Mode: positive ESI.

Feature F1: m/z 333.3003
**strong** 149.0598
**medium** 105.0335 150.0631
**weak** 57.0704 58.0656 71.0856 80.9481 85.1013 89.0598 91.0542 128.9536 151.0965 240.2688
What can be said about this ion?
C19H41O4+; most likely C19H40O4 as [M+H]+. No structure assigned. Retention 297 s.

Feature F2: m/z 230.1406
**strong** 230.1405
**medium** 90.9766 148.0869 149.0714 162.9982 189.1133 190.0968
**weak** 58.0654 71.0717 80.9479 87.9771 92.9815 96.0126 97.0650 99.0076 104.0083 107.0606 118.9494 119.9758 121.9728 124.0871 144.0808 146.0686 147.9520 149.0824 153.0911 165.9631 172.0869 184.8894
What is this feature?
Ion formula probably C12H16N5+. Retention 297 s.

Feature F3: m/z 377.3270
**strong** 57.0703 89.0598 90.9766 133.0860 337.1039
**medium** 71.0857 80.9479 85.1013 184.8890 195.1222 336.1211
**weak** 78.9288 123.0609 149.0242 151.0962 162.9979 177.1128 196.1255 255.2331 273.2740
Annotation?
Tentatively 2-[2-[2-(2-tridecoxyethoxy)ethoxy]ethoxy]ethanol, CCCCCCCCCCCCCOCCOCCOCCOCCO or a related isomer (C21H44O5, [M+H]+). Class: Organooxygen compounds. Retention 294 s.
Peaks:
  57.0703 = C4H9+
  71.0857 = C5H11+
  85.1013 = C6H13+
  151.0962 = C6H15O4+
  195.1222 = C8H19O5+ (C13H26 lost)
Possible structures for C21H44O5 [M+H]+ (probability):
  2-[2-[2-(2-tridecoxyethoxy)ethoxy]ethoxy]ethanol, CCCCCCCCCCCCCOCCOCCOCCOCCO (0.52)
  none of these (0.48)

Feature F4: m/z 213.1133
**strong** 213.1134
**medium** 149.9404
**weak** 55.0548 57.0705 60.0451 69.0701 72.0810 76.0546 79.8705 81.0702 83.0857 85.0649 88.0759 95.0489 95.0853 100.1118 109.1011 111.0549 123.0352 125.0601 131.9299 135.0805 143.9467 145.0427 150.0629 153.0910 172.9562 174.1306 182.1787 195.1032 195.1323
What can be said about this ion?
Ion formula probably C11H17O4+. This spectrum alone may not be enough to confirm it. Retention 301 s.

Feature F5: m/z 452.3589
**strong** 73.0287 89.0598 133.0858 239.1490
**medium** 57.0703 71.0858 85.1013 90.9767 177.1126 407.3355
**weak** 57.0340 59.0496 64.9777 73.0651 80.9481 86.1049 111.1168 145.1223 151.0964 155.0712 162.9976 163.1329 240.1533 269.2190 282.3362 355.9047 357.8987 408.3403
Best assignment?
C23H50NO7+; most likely C23H46O7 as [M+NH4]+. No structure assigned. Class: Carboxylic acids and derivatives. Retention 301 s.
Peaks:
  57.0703 = C4H9+
  71.0858 = C5H11+
  73.0287 = C3H5O2+
  85.1013 = C6H13+
  89.0598 = C4H9O2+
  133.0858 = C6H13O3+
  151.0964 = C6H15O4+
  163.1329 = C8H19O3+
  177.1126 = C8H17O4+
  239.1490 = C10H23O6+
  407.3355 = C22H47O6+ (CH3NO lost)
Possible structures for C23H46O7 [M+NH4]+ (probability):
  CCCCCCCCCCCCOCCOCCOCCOCCOCCOC=O (in silico) (0.09)
  C=CCCCCCCCCCOCCOCCOCCOCCOCCOCCO (0.07)
  none of these (0.84)

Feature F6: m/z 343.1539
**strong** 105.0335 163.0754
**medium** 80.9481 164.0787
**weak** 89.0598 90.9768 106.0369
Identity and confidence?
[M+H]+ of C20H22O5; best candidate, uncertain: Di(propylene glycol) dibenzoate, CC(COCC(C)OC(=O)c1ccccc1)OC(=O)c1ccccc1. Class: Benzene and substituted derivatives. Retention 295 s.
Peaks:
  105.0335 = C7H5O+
  163.0754 = C10H11O2+ (C10H12O3 lost)
Possible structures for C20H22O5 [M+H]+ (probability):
  Di(propylene glycol) dibenzoate, CC(COCC(C)OC(=O)c1ccccc1)OC(=O)c1ccccc1 (0.60)
  2-(2-benzoyloxypropoxy)propyl benzoate, CC(COC(=O)c1ccccc1)OCC(C)OC(=O)c1ccccc1 (0.11)
  3-(3-benzoyloxypropoxy)propyl benzoate, O=C(OCCCOCCCOC(=O)c1ccccc1)c1ccccc1 (0.10)
  2-(1-benzoyloxypropan-2-yloxy)propyl benzoate, CC(COC(=O)c1ccccc1)OC(C)COC(=O)c1ccccc1 (0.09)
  none of these (0.10)

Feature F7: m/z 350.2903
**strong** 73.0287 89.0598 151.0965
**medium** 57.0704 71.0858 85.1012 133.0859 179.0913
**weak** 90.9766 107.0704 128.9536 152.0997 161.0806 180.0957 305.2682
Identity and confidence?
C18H40NO5+; most likely C18H36O5 as [M+NH4]+. No structure assigned. Class: Carboxylic acids and derivatives. Retention 293 s.
Peaks:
  57.0704 = C4H9+
  71.0858 = C5H11+
  73.0287 = C3H5O2+
  85.1012 = C6H13+
  107.0704 = C4H11O3+
  151.0965 = C6H15O4+ (C12H25NO lost)
  179.0913 = C7H15O5+ (C11H25N lost)
  305.2682 = C17H37O4+ (CH3NO lost)
Possible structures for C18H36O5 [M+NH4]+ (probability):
  CCCCCCCCCCCOCCOCCOCCOC=O (in silico) (0.19)
  none of these (0.81)

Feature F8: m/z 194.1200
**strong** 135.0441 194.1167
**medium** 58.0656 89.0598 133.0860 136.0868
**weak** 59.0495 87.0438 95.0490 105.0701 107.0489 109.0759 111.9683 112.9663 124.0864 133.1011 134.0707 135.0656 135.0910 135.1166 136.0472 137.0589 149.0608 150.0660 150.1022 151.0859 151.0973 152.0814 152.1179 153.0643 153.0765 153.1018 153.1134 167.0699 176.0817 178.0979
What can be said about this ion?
C11H16NO2+; most likely C11H15NO2 as [M+H]+. No structure assigned. Retention 294 s.
Peaks:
  58.0656 = C3H8N+ (C8H8O2 lost)
  87.0438 = C4H7O2+ (C7H9N lost)
  95.0490 = C6H7O+ (C5H9NO lost)
  107.0489 = C7H7O+ (C4H9NO lost)
  133.1011 = C10H13+ (CH3NO2 lost)
  135.0441 = C8H7O2+ (C3H9N lost)
  135.1166 = C10H15+ (CHNO2 lost)
  149.0608 = C9H9O2+ (C2H7N lost)
  194.1167 = C11H16NO2+ precursor

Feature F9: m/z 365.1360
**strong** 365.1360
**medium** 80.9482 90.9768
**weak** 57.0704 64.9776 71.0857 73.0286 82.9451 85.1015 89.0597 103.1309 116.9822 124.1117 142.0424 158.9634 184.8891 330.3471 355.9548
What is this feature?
Ion formula probably C20H22NaO5+. Another ion of the same compound would help confirm this. Retention 300 s.

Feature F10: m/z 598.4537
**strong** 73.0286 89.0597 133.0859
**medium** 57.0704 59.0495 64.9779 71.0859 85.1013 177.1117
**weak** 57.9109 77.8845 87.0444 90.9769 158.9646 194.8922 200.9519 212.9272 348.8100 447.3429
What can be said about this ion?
C30H64NO10+; most likely C30H60O10 as [M+NH4]+. No structure assigned. This scan alone may not settle the call. Retention 299 s.
Peaks:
  57.0704 = C4H9+
  59.0495 = C3H7O+
  71.0859 = C5H11+
  73.0286 = C3H5O2+
  85.1013 = C6H13+
  87.0444 = C4H7O2+
  89.0597 = C4H9O2+
  133.0859 = C6H13O3+
  177.1117 = C8H17O4+
Possible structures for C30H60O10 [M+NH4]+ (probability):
  CCCCCCCCCCCCCC(=O)OCCOCCOCCOCCOCCOCCOCCOCCO (0.38)
  none of these (0.62)

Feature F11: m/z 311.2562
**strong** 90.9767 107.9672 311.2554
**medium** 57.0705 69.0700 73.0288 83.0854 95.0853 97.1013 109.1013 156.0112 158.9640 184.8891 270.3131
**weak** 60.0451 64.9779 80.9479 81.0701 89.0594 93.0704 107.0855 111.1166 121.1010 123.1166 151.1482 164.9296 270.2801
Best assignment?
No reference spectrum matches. No confident formula. By mass alone: 151.1482 C11H19+, 123.1166 C9H15+, 121.1010 C9H13+, 111.1166 C8H15+, 109.1013 C8H13+, 107.0855 C8H11+, 97.1013 C7H13+, 95.0853 C7H11+, 93.0704 C7H9+, 89.0594 C4H9O2+, 83.0854 C6H11+, 81.0701 C6H9+, 73.0288 C3H5O2+, 69.0700 C5H9+, 60.0451 C2H6NO+, 57.0705 C4H9+. Retention 294 s.

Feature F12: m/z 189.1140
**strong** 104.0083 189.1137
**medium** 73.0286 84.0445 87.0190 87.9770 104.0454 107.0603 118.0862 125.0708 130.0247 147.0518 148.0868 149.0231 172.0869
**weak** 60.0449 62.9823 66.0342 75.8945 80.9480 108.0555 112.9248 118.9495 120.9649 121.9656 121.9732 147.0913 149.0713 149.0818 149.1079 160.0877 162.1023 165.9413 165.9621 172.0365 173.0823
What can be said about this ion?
Ion formula probably C10H13N4+. May be an in-source fragment. Much of the strong signal is not assigned to this ion. Retention 295 s.

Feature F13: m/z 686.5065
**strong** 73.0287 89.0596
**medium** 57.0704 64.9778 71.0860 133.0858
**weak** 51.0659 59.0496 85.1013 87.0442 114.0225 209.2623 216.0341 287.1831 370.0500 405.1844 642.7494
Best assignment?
C34H72NO12+; most likely C34H68O12 as [M+NH4]+. No structure assigned. This scan alone may not settle the call. Retention 298 s.
Peaks:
  57.0704 = C4H9+
  59.0496 = C3H7O+
  71.0860 = C5H11+
  73.0287 = C3H5O2+
  85.1013 = C6H13+
  87.0442 = C4H7O2+
  89.0596 = C4H9O2+
  133.0858 = C6H13O3+
  216.0341 = C4H10NO9+
Possible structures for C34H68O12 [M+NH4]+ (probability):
  CCCCCCCCCCCCCOCCOCCOCCOCCOCCOCCOCCOCCOCCOCCC(=O)O (0.14)
  CCCCCCCCCCCCCOCCOCCOCCOCCOCCOCCOCCOCCOCCOCCOC=O (in silico) (0.10)
  none of these (0.76)

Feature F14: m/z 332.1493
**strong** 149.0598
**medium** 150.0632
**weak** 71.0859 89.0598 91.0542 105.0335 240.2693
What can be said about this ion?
[M+NH4]+ of C18H18O5; best candidate, uncertain: Diethylene glycol dibenzoate, O=C(OCCOCCOC(=O)c1ccccc1)c1ccccc1. Class: Benzene and substituted derivatives. Retention 297 s.
Peaks:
  91.0542 = C7H7+
  105.0335 = C7H5O+
  149.0598 = C9H9O2+ (C9H13NO3 lost)
Possible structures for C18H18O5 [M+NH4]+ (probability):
  Diethylene glycol dibenzoate, O=C(OCCOCCOC(=O)c1ccccc1)c1ccccc1 (0.69)
  none of these (0.31)

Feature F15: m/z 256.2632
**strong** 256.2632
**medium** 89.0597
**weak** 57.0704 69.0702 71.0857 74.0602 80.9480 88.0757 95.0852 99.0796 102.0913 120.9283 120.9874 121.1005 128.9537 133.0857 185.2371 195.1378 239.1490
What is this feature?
C16H34NO+; most likely C16H33NO as [M+H]+. No structure assigned. Retention 296 s.

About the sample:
Organism: Homo sapiens
Instrument: Q Exactive
Method: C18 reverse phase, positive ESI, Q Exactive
Run type: standard
Extract: ethanol-water (9:1)
Tags: SEED, untargeted metabolomics, fecal
Accession: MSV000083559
